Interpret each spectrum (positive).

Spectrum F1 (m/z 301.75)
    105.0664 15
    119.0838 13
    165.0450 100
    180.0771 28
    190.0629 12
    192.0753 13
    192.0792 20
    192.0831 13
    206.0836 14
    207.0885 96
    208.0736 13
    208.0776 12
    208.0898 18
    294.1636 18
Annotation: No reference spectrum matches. No confident formula. RT = 24.3 min

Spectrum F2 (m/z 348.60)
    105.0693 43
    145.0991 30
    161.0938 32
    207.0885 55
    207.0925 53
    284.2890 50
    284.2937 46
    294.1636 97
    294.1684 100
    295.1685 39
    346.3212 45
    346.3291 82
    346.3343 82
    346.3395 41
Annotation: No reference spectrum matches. No confident formula. RT = 24.3 min

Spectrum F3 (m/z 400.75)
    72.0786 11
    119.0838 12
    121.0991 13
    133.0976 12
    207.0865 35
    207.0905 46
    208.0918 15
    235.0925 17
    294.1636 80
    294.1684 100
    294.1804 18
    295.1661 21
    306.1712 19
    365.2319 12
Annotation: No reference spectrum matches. No confident formula. RT = 24.3 min

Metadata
Species named by the depositors: Water
Method: in-house method, reversed-phase LC-HRMS
Material: drinking water passive sampler extract
Repository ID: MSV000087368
